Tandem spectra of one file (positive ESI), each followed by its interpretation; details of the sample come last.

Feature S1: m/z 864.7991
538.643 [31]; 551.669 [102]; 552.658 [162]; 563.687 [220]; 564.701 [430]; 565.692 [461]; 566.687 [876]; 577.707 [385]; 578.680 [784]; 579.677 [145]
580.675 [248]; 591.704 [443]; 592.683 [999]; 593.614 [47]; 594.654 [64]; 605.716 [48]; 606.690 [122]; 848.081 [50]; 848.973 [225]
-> Ion formula probably C54H106NO6+. Retention time: 71.2 min.

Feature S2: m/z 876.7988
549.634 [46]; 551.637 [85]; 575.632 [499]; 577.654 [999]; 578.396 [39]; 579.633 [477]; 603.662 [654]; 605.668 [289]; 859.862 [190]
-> Ion formula probably C55H106NO6+. Retention time: 71.2 min.
Peak formulas, by exact mass: 549.634 = C39H81+

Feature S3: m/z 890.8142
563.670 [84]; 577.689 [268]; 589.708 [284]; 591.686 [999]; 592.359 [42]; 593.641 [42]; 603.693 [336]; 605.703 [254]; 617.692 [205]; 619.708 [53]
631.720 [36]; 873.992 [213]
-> Ion formula probably C56H108NO6+. A better scan would help confirm this. Retention time: 71.2 min.

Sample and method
Species: Homo sapiens
Acquired on: LTQ Orbitrap Velos
Preparation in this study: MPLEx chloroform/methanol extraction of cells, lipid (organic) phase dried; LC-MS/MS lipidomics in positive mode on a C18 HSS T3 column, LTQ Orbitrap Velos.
This injection: treatment: icMERS-CoV infection; time: 48 h; method: lipidomics LC-MS/MS, HSST3 column, positive mode; material: primary lung fibroblasts
Study: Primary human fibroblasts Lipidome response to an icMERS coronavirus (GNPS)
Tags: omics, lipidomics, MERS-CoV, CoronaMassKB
